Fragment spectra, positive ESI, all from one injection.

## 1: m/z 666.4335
(87.044, 34)
(102.066, 34)
(177.109, 49)
(184.073, 999) C5H15NO4P+
(185.079, 88)
(221.138, 78) C10H21O5+
(243.148, 33)
(337.108, 39)
(366.138, 33)
(657.415, 40)
(662.902, 52)
(663.468, 676)
(664.467, 203)
(666.433, 985) C33H65NO10P+ (precursor)
Result: Likely the lipid PC 25:1;O2 (C33H64NO10P, [M+H]+). A better scan would help confirm this. Confidence 0.77. Eluted at 6.3 min.

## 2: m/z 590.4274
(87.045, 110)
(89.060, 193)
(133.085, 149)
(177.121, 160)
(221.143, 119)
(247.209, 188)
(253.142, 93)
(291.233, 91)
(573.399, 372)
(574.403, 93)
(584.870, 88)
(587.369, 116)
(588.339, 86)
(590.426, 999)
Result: [M+NH4]+ of C31H56O9; best candidate, uncertain: CCCCCCCCCc1ccc(OCCOCCOCCOCCOCCOCCOCCOCCO)cc1. Eluted at 6.3 min.

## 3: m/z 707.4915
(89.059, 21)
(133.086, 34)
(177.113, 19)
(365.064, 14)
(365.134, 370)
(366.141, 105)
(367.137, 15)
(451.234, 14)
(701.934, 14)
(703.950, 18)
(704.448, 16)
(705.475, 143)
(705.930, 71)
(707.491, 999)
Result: Tentative composition C35H72NaO12+. Another ion of the same compound would help confirm this. Eluted at 6.3 min.

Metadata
Species: Homo sapiens
Mass spectrometer: maXis
Material: feces
Project: Danone fermentation study
MassIVE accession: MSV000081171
